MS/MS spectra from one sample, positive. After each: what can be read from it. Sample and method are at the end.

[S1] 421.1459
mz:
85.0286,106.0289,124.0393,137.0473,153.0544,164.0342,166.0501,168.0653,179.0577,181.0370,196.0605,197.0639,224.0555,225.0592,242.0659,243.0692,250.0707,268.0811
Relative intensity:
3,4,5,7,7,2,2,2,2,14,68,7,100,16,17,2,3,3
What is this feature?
Likely COc1ccc2c(c1OC)OC(OC1OC(CO)C(O)C(O)C1O)C(=O)N2O or a close isomer (C16H21NO11, [M+NH4]+). RT 126 s.
Assigned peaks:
  106.0289 = C6H4NO+
  124.0393 = C6H6NO2+
  153.0544 = C8H9O3+
  181.0370 = C8H7NO4+•
  196.0605 = C9H10NO4+
  224.0555 = C10H10NO5+
  242.0659 = C10H12NO6+
Possible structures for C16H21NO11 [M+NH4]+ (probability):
  COc1ccc2c(c1OC)OC(OC1OC(CO)C(O)C(O)C1O)C(=O)N2O (72%)
  not listed (28%)

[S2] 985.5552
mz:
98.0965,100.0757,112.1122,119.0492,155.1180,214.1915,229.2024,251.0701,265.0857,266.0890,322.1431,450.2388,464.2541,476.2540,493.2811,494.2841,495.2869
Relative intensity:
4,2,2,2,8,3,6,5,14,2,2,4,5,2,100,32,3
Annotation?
Tentative composition C56H73N8O8+. RT 127 s.
Assigned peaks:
  98.0965 = C6H12N+
  155.1180 = C8H15N2O+
  229.2024 = C11H25N4O+
  251.0701 = C16H11O3+

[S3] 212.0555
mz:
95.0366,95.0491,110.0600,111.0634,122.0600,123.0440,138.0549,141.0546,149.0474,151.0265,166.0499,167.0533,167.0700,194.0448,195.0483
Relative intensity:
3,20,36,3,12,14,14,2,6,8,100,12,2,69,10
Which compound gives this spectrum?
Likely DIMBOA, COc1ccc2c(c1)OC(O)C(=O)N2O (C9H9NO5, [M+H]+). RT 129 s.
Assigned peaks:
  95.0491 = C6H7O+
  110.0600 = C6H8NO+
  122.0600 = C7H8NO+
  123.0440 = C7H7O2+
  138.0549 = C7H8NO2+
  166.0499 = C8H8NO3+
  194.0448 = C9H8NO4+
Possible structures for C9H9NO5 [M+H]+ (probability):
  DIMBOA, COc1ccc2c(c1)OC(O)C(=O)N2O (79%)
  not listed (21%)

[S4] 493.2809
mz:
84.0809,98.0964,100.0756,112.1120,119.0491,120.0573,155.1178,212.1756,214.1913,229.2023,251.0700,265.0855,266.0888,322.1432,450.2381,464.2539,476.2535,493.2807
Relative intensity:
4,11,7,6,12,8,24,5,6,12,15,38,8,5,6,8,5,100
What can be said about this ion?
[M+H]+ of C28H36N4O4; a weak lead is O=C1C2c3cc(ccc3OC2c2ccc(O)cc2)C2CC(O)=NCCCN1CCCCNCCCN2 or something close to it. Likely class: 2-arylbenzofuran flavonoids. RT 131 s.
Assigned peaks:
  84.0809 = C5H10N+
  98.0964 = C6H12N+
  100.0756 = C5H10NO+
  112.1120 = C7H14N+
  119.0491 = C8H7O+
  120.0573 = C8H8O+•
  155.1178 = C8H15N2O+
  212.1756 = C11H22N3O+
  214.1913 = C11H24N3O+
  229.2023 = C11H25N4O+
  251.0700 = C16H11O3+
  265.0855 = C17H13O3+
  322.1432 = C20H20NO3+
  450.2381 = C26H32N3O4+
  464.2539 = C27H34N3O4+
  476.2535 = C28H34N3O4+
  493.2807 = precursor
Possible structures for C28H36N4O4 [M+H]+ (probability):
  O=C1C2c3cc(ccc3OC2c2ccc(O)cc2)C2CC(O)=NCCCN1CCCCNCCCN2 (35%)
  O=C1CC2NCCCNCCCCN(CCCN1)C(=O)C=Cc1ccc(O)c(c1)Oc1ccc2cc1 (12%)
  O=C1CC2NCCCNCCCCN(CCCN1)C(=O)C1c3c(cccc32)OC1c1ccc(O)cc1 (11%)
  O=C1CC2NCCCCNCCCN(CCCN1)C(=O)C1c3cc2ccc3OC1c1ccc(O)cc1 (6%)
  not listed (36%)

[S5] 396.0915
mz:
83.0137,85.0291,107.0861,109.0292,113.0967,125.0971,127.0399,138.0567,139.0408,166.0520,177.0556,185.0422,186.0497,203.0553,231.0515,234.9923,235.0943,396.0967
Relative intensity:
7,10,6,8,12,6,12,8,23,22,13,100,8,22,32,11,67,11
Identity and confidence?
[M+Na]+ of C15H19NO10; a weak lead is DIMBOA + O-Hex, COc1ccc2c(c1)OC(OC1OC(CO)C(O)C(O)C1O)C(=O)N2O or something close to it. A better scan would help confirm this. RT 134 s.
Assigned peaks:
  83.0137 = C4H3O2+
  85.0291 = C4H5O2+
  107.0861 = C8H11+
  109.0292 = C6H5O2+
  113.0967 = C7H13O+
  125.0971 = C8H13O+
  127.0399 = C6H7O3+
  177.0556 = C10H9O3+
  185.0422 = C6H10NaO5+
  203.0553 = C8H11O6+
  235.0943 = C11H16NaO4+
Possible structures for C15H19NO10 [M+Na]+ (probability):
  DIMBOA + O-Hex, COc1ccc2c(c1)OC(OC1OC(CO)C(O)C(O)C1O)C(=O)N2O (62%)
  not listed (38%)

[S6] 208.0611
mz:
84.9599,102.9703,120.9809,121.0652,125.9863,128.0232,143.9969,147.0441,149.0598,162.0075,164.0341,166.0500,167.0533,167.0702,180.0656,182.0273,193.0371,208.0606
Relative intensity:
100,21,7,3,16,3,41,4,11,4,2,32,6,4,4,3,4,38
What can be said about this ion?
Probably not a sample metabolite as such: calcium adduct ion, CaC4H14N3O4+. RT 135 s.

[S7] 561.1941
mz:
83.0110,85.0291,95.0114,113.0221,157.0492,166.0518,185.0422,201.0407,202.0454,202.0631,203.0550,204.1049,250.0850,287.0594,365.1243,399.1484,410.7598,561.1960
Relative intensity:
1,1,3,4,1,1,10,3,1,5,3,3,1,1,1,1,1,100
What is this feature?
Likely COc1ccc(C(OC2OC(CO)C(O)C(O)C2O)C(CO)Oc2ccc(C=CCO)cc2OC)cc1O or a close isomer (C26H34O12, [M+Na]+). RT 135 s.
Assigned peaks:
  83.0110 = C2H4NaO2+
  85.0291 = C4H5O2+
  95.0114 = C3H4NaO2+
  157.0492 = C7H9O4+
  185.0422 = C6H10NaO5+
  202.0631 = C12H10O3+•
  203.0550 = C8H11O6+
  287.0594 = C8H15O11+
  365.1243 = C18H21O8+
  561.1960 = precursor
Possible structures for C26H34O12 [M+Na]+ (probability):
  COc1ccc(C(OC2OC(CO)C(O)C(O)C2O)C(CO)Oc2ccc(C=CCO)cc2OC)cc1O (18%)
  COc1cc(C(O)C(COC2OC(CO)C(O)C(O)C2O)Oc2ccc(C=CCO)cc2OC)ccc1O (10%)
  not listed (72%)

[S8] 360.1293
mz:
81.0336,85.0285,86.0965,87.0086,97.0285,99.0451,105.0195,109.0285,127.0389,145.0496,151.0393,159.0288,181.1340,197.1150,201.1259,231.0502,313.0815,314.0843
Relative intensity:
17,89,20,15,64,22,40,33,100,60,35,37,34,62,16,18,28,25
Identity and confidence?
Likely O=C(O)CC(=O)OCC1OC(Oc2ccccc2)C(O)C(O)C1O or a close isomer (C15H18O9, [M+NH4]+). RT 136 s.
Assigned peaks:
  81.0336 = C5H5O+
  85.0285 = C4H5O2+
  87.0086 = C3H3O3+
  97.0285 = C5H5O2+
  99.0451 = C5H7O2+
  109.0285 = C6H5O2+
  127.0389 = C6H7O3+
  145.0496 = C6H9O4+
  151.0393 = C8H7O3+
  159.0288 = C6H7O5+
  231.0502 = C9H11O7+
Possible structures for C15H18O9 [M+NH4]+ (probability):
  O=C(O)CC(=O)OCC1OC(Oc2ccccc2)C(O)C(O)C1O (72%)
  not listed (28%)

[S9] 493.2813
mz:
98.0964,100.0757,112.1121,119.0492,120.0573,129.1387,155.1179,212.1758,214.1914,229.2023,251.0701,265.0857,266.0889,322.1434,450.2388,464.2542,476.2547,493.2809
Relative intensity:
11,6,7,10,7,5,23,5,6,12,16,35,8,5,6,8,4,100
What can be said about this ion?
[M+H]+ of C28H36N4O4; a weak lead is O=C1C2c3cc(ccc3OC2c2ccc(O)cc2)C2CC(O)=NCCCN1CCCCNCCCN2 or something close to it. RT 137 s.
Assigned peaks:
  98.0964 = C6H12N+
  100.0757 = C5H10NO+
  112.1121 = C7H14N+
  119.0492 = C8H7O+
  120.0573 = C8H8O+•
  129.1387 = C7H17N2+
  155.1179 = C8H15N2O+
  212.1758 = C11H22N3O+
  214.1914 = C11H24N3O+
  229.2023 = C11H25N4O+
  251.0701 = C16H11O3+
  265.0857 = C17H13O3+
  322.1434 = C20H20NO3+
  450.2388 = C26H32N3O4+
  464.2542 = C27H34N3O4+
  476.2547 = C28H34N3O4+
  493.2809 = precursor
Possible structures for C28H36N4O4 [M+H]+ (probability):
  O=C1C2c3cc(ccc3OC2c2ccc(O)cc2)C2CC(O)=NCCCN1CCCCNCCCN2 (35%)
  O=C1CC2NCCCNCCCCN(CCCN1)C(=O)C=Cc1ccc(O)c(c1)Oc1ccc2cc1 (12%)
  O=C1CC2NCCCNCCCCN(CCCN1)C(=O)C1c3c(cccc32)OC1c1ccc(O)cc1 (11%)
  O=C1CC2NCCCCNCCCN(CCCN1)C(=O)C1c3cc2ccc3OC1c1ccc(O)cc1 (6%)
  not listed (36%)

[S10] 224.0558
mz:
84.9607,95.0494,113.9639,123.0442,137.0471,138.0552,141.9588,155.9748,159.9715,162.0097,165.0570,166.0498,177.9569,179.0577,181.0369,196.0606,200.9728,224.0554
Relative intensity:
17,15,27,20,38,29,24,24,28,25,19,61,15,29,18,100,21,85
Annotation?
Ion C10H10NO5+, likely [M+H]+ of C10H9NO5; structure open. RT 138 s.
Assigned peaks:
  95.0494 = C6H7O+
  123.0442 = C7H7O2+
  137.0471 = C7H7NO2+•
  138.0552 = C7H8NO2+
  166.0498 = C8H8NO3+
  179.0577 = C9H9NO3+•
  181.0369 = C8H7NO4+•
  196.0606 = C9H10NO4+
  224.0554 = precursor

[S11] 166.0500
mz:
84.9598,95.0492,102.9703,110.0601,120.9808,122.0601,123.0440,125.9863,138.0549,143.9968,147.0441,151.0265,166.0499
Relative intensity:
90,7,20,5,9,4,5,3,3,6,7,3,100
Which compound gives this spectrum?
Tentative composition C8H8NO3+. Possibly formed in the source. Some main peaks are unassigned, so the spectrum may be mixed. RT 138 s.

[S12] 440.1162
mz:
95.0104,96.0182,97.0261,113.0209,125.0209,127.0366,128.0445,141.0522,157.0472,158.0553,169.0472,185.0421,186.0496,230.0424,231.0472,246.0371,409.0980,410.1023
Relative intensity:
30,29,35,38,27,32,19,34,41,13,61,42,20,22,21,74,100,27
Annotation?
Ion C17H23NNaO11+, likely [M+Na]+ of C17H23NO11; structure open. RT 141 s.
Assigned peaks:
  95.0104 = C3H4NaO2+
  97.0261 = C3H6NaO2+
  113.0209 = C3H6NaO3+
  125.0209 = C4H6NaO3+
  127.0366 = C4H8NaO3+
  141.0522 = C5H10NaO3+
  157.0472 = C5H10NaO4+
  169.0472 = C6H10NaO4+
  185.0421 = C6H10NaO5+
  230.0424 = C10H9NNaO4+
  231.0472 = C7H12NaO7+
  246.0371 = C10H9NNaO5+
  409.0980 = C16H20NNaO10+•
Possible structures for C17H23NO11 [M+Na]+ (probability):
  HDM2BOA-glucoside, COc1ccc2c(c1OC)OC(OC1OC(CO)C(O)C(O)C1O)C(=O)N2OC (44%)
  not listed (56%)

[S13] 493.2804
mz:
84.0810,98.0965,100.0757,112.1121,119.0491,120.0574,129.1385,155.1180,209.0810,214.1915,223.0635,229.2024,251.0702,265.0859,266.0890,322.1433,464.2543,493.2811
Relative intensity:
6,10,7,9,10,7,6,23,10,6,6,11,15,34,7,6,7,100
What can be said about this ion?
[M+H]+ of C28H36N4O4; a weak lead is O=C1CC2NCCCNCCCCN(CCCN1)C(=O)C1c3c(cccc32)OC1c1ccc(O)cc1 or something close to it. RT 145 s.
Assigned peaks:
  84.0810 = C5H10N+
  98.0965 = C6H12N+
  100.0757 = C5H10NO+
  112.1121 = C7H14N+
  119.0491 = C8H7O+
  120.0574 = C8H8O+•
  129.1385 = C7H17N2+
  155.1180 = C8H15N2O+
  209.0810 = C11H13O4+
  214.1915 = C11H24N3O+
  223.0635 = C14H9NO2+•
  229.2024 = C11H25N4O+
  251.0702 = C16H11O3+
  265.0859 = C17H13O3+
  322.1433 = C20H20NO3+
  464.2543 = C27H34N3O4+
  493.2811 = precursor
Possible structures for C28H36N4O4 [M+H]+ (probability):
  O=C1C2c3cc(ccc3OC2c2ccc(O)cc2)C2CC(O)=NCCCN1CCCCNCCCN2 (27%)
  O=C1CC2NCCCNCCCCN(CCCN1)C(=O)C=Cc1ccc(O)c(c1)Oc1ccc2cc1 (15%)
  O=C1CC2NCCCNCCCCN(CCCN1)C(=O)C1c3c(cccc32)OC1c1ccc(O)cc1 (14%)
  not listed (44%)

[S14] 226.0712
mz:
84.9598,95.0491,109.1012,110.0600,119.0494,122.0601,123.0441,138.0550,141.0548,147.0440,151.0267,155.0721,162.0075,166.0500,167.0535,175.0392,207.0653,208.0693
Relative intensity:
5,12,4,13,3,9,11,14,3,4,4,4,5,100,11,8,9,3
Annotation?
Tentatively HDMBOA, COc1ccc2c(c1)OC(O)C(=O)N2OC (C10H11NO5, [M+H]+). RT 149 s.
Assigned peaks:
  95.0491 = C6H7O+
  110.0600 = C6H8NO+
  122.0601 = C7H8NO+
  123.0441 = C7H7O2+
  138.0550 = C7H8NO2+
  166.0500 = C8H8NO3+
Possible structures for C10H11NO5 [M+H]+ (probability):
  HDMBOA, COc1ccc2c(c1)OC(O)C(=O)N2OC (64%)
  4-hydroxy-2,7-dimethoxy-1,4-benzoxazin-3-one, COc1ccc2c(c1)OC(OC)C(=O)N2O (4%)
  COC(=O)C(=O)Nc1cc(OC)ccc1O (in silico) (3%)
  not listed (29%)

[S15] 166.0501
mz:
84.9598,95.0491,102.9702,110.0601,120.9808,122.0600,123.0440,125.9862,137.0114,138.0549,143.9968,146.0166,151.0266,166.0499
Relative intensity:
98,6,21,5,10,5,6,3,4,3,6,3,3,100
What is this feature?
Ion formula C8H8NO3+; adduct and structure open. Possibly formed in the source. Some main peaks are unassigned, so the spectrum may be mixed. RT 150 s.

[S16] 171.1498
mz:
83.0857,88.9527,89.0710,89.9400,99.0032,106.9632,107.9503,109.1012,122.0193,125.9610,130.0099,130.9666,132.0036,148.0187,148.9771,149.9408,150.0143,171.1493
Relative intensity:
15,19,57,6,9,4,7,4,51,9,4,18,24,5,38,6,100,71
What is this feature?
Tentative composition C9H19N2O+. This spectrum alone may not be enough to confirm it. Some main peaks are unassigned, so the spectrum may be mixed. RT 150 s.

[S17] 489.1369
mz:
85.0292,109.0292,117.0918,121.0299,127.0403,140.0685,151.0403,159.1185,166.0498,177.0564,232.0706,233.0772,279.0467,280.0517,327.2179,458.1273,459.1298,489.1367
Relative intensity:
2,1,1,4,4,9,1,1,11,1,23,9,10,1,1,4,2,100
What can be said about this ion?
By mass alone: 117.0918 C6H13O2+, 109.0292 C6H5O2+, 85.0292 C4H5O2+. RT 155 s.

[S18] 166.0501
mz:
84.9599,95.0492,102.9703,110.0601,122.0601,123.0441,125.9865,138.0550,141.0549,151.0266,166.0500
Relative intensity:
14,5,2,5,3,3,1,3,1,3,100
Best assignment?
Ion formula C8H8NO3+; adduct and structure open. Possibly formed in the source. RT 156 s.
Assigned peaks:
  95.0492 = C6H7O+
  110.0601 = C6H8NO+
  122.0601 = C7H8NO+
  123.0441 = C7H7O2+
  138.0550 = C7H8NO2+
  151.0266 = C7H5NO3+•
  166.0500 = precursor

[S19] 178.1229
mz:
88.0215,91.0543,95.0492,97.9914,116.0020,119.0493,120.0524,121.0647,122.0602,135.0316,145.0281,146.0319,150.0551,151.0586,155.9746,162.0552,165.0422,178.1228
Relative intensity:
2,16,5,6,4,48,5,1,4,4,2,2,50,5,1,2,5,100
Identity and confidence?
Ion formula C11H16NO+; adduct and structure open. RT 156 s.
Assigned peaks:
  91.0543 = C7H7+
  95.0492 = C6H7O+
  119.0493 = C8H7O+
  122.0602 = C7H8NO+
  178.1228 = precursor

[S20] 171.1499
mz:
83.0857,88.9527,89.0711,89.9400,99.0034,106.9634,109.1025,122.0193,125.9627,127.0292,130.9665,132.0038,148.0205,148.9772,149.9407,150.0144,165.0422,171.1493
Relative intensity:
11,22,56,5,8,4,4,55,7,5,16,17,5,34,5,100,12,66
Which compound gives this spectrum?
Tentative composition C9H19N2O+. This spectrum alone may not be enough to confirm it. Some main peaks are unassigned, so the spectrum may be mixed. RT 158 s.

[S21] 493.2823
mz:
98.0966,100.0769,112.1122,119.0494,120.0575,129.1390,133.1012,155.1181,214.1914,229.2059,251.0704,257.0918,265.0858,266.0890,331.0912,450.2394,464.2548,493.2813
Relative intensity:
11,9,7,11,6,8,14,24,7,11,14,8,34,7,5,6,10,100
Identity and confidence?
[M+H]+ of C28H36N4O4; a weak lead is O=C1C2c3cc(ccc3OC2c2ccc(O)cc2)C2CC(O)=NCCCN1CCCCNCCCN2 or something close to it. RT 160 s.
Assigned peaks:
  98.0966 = C6H12N+
  112.1122 = C7H14N+
  119.0494 = C8H7O+
  120.0575 = C8H8O+•
  129.1390 = C7H17N2+
  133.1012 = C10H13+
  155.1181 = C8H15N2O+
  214.1914 = C11H24N3O+
  251.0704 = C16H11O3+
  257.0918 = C14H13N2O3+
  265.0858 = C17H13O3+
  450.2394 = C26H32N3O4+
  464.2548 = C27H34N3O4+
  493.2813 = precursor
Possible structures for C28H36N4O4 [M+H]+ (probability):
  O=C1C2c3cc(ccc3OC2c2ccc(O)cc2)C2CC(O)=NCCCN1CCCCNCCCN2 (35%)
  O=C1CC2NCCCNCCCCN(CCCN1)C(=O)C=Cc1ccc(O)c(c1)Oc1ccc2cc1 (12%)
  O=C1CC2NCCCNCCCCN(CCCN1)C(=O)C1c3c(cccc32)OC1c1ccc(O)cc1 (11%)
  O=C1CC2NCCCCNCCCN(CCCN1)C(=O)C1c3cc2ccc3OC1c1ccc(O)cc1 (6%)
  not listed (36%)

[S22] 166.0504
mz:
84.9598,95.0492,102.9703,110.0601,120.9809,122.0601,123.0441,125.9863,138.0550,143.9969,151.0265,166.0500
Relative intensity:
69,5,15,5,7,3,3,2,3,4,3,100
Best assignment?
Probably not a sample metabolite as such: calcium adduct ion, CaC2H12N3O3+. RT 162 s.

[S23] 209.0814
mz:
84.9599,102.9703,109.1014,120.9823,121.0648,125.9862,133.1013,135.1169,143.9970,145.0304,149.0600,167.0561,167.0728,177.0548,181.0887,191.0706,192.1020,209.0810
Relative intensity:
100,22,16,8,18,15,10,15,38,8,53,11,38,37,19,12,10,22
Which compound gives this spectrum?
Ion formula C11H13O4+; adduct and structure open. A better scan would help confirm this. Some main peaks are unassigned, so the spectrum may be mixed. RT 164 s.

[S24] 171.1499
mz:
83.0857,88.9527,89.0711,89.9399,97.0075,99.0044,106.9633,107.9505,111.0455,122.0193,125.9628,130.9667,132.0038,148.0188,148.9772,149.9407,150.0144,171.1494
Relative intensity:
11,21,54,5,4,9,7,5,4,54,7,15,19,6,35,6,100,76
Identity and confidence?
Tentative composition C9H19N2O+. This spectrum alone may not be enough to confirm it. Some main peaks are unassigned, so the spectrum may be mixed. RT 164 s.

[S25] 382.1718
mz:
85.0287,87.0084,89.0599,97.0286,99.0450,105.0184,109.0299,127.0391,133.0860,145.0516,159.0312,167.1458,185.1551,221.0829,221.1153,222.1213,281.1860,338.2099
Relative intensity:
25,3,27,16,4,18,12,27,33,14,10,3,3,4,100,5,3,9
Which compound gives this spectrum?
Ion C15H28NO10+, likely [M+NH4]+ of C15H24O10; structure open. RT 165 s.
Assigned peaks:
  85.0287 = C4H5O2+
  89.0599 = C4H9O2+
  97.0286 = C5H5O2+
  105.0184 = C3H5O4+
  127.0391 = C6H7O3+
  133.0860 = C6H13O3+

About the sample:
Source: Zea mays
Mass spectrometer: Q-Exactive
Preparation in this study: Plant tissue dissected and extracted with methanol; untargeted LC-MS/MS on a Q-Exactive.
Sample metadata: material: corn plant tissue; treatment: untreated control; extract: methanol
Data set: Corn-Bacillus Interaction V
